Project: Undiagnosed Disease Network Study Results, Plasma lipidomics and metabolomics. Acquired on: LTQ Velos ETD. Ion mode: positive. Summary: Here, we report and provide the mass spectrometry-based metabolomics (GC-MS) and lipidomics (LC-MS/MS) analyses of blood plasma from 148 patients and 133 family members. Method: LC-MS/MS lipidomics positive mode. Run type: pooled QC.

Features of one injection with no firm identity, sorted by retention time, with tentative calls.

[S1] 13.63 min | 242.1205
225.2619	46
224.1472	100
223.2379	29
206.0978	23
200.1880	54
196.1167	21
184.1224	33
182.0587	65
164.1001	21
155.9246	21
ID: Best ion formula, uncertain: C12H20NO2S+. A better scan would help confirm this. Much of the strong signal is not assigned to this ion.

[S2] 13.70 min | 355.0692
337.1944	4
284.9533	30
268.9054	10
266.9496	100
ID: Likely siloxane background ion. A better scan would help confirm this.

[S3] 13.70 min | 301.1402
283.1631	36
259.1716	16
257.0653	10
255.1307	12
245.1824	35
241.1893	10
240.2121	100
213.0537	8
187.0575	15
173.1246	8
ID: Best ion formula, uncertain: C16H22NaO4+. A better scan would help confirm this. Much of the strong signal is not assigned to this ion.

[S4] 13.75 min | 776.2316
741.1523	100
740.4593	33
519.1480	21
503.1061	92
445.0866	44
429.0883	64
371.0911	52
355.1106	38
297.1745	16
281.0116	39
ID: Likely siloxane background ion. A better scan would help confirm this.

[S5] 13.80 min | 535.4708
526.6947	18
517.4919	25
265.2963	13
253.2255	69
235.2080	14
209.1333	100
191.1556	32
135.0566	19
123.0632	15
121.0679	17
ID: Ion formula C34H63O4+; adduct and structure open. A better scan would help confirm this. Much of the strong signal is not assigned to this ion.

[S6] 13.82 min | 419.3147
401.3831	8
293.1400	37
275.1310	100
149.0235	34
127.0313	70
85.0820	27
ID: Ion formula C26H43O4+; adduct and structure open. A better scan would help confirm this. Much of the strong signal is not assigned to this ion.

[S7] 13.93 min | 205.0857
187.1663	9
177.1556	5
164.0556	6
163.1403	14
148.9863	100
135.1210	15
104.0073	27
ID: Ion formula C12H13O3+; adduct and structure open. A better scan would help confirm this. Much of the strong signal is not assigned to this ion.

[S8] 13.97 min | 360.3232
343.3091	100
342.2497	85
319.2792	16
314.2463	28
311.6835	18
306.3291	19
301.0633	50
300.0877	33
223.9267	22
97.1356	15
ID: Best ion formula, uncertain: C22H43NNaO+. Another ion of the same compound would help confirm this. Much of the strong signal is not assigned to this ion.

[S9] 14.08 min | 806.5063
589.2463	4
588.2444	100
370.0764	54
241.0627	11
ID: Best ion formula, uncertain: C48H69N3NaO6+. A better scan would help confirm this. Much of the strong signal is not assigned to this ion.

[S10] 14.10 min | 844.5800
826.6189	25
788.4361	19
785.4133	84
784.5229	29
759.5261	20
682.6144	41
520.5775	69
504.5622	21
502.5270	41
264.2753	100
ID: Best ion formula, uncertain: C49H83NO8P+. A better scan would help confirm this. Much of the strong signal is not assigned to this ion.

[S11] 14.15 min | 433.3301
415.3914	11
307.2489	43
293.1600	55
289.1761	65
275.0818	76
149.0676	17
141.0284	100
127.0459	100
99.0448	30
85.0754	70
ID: Best ion formula, uncertain: C27H45O4+. Much of the strong signal is not assigned to this ion.

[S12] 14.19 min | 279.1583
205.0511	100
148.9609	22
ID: Best ion formula, uncertain: C16H23O4+. Much of the strong signal is not assigned to this ion.

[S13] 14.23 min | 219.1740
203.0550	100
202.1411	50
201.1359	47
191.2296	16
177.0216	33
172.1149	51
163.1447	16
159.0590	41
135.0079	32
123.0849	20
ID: Best ion formula, uncertain: C15H23O+. A better scan would help confirm this. Much of the strong signal is not assigned to this ion.

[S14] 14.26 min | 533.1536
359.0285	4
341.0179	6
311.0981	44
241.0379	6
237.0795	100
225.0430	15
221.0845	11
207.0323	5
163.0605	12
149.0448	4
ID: Candidate ion formulas, none certain: C20H29N4O11S+ (score 0.24, explains 100%).

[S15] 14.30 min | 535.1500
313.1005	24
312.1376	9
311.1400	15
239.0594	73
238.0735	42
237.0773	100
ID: Candidate ion formulas, none certain: C28H24FN2O8+ (score 0.09, explains 95%).

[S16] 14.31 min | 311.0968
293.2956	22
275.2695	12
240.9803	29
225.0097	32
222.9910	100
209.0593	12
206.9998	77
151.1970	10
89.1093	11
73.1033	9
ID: Likely siloxane background ion. A better scan would help confirm this.

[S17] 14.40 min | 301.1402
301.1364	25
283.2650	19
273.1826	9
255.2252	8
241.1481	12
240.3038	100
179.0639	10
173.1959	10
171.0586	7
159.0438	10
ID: Ion formula C16H22NaO4+; adduct and structure open. Another ion of the same compound would help confirm this.

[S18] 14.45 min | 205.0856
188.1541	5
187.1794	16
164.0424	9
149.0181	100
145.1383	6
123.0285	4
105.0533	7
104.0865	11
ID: Ion formula C12H13O3+; adduct and structure open. A better scan would help confirm this. Much of the strong signal is not assigned to this ion.

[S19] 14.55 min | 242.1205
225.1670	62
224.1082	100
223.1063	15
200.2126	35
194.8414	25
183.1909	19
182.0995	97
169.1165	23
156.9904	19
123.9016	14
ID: Best ion formula, uncertain: C12H20NO2S+. Much of the strong signal is not assigned to this ion.

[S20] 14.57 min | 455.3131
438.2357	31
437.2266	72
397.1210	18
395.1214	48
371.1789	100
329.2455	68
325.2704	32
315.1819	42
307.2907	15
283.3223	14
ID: Best ion formula, uncertain: C27H44NaO4+. Another ion of the same compound would help confirm this.

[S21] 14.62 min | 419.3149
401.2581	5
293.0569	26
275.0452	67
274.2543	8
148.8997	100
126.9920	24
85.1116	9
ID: Ion formula C26H43O4+; adduct and structure open. A better scan would help confirm this. Much of the strong signal is not assigned to this ion.

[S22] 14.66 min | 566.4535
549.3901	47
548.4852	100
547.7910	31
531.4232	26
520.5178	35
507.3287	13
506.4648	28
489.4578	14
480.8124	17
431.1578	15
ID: Ion formula C30H65NO6P+; adduct and structure open. A better scan would help confirm this. Much of the strong signal is not assigned to this ion.

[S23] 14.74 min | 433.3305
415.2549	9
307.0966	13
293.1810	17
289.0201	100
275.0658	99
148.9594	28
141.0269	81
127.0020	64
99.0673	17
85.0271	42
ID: Best ion formula, uncertain: C27H45O4+. A better scan would help confirm this. Much of the strong signal is not assigned to this ion.

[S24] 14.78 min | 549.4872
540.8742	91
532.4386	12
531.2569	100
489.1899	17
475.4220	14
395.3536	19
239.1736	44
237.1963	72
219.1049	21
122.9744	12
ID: Ion formula C35H65O4+; adduct and structure open. A better scan would help confirm this. Much of the strong signal is not assigned to this ion.

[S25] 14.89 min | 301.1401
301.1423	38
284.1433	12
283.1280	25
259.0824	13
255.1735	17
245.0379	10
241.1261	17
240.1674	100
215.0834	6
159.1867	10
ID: Best ion formula, uncertain: C16H22NaO4+. A better scan would help confirm this. Much of the strong signal is not assigned to this ion.

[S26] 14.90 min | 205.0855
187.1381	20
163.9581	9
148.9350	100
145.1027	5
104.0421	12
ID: Ion formula C12H13O3+; adduct and structure open. A better scan would help confirm this. Much of the strong signal is not assigned to this ion.

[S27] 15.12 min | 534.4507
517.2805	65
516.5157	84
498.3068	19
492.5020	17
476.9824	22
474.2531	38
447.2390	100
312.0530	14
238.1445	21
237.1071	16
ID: Best ion formula, uncertain: C33H60NO4+. Much of the strong signal is not assigned to this ion.

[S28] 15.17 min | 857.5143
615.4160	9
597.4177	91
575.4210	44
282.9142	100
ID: Ion formula C43H79NaO13P+; adduct and structure open. A better scan would help confirm this.

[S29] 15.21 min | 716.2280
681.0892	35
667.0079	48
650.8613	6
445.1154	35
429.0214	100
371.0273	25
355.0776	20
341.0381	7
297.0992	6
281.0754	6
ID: Likely siloxane background ion. A better scan would help confirm this.

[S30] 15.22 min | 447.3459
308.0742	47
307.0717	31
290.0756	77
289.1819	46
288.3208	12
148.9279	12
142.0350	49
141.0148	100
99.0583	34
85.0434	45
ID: Best ion formula, uncertain: C28H47O4+. A better scan would help confirm this. Much of the strong signal is not assigned to this ion.

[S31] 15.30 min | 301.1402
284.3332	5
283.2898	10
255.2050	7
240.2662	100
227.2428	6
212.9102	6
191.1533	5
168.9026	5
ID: Ion formula C16H22NaO4+; adduct and structure open. Another ion of the same compound would help confirm this. Much of the strong signal is not assigned to this ion.

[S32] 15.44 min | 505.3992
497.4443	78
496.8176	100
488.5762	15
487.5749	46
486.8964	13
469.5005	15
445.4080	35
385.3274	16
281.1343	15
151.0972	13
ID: Best ion formula, uncertain: C30H53N2O4+. A better scan would help confirm this. Much of the strong signal is not assigned to this ion.

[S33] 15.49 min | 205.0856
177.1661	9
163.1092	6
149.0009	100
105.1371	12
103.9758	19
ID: Best ion formula, uncertain: C12H13O3+. A better scan would help confirm this. Much of the strong signal is not assigned to this ion.

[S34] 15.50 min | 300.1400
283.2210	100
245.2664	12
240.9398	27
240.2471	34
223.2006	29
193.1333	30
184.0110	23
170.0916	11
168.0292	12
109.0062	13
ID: No confident match or formula.
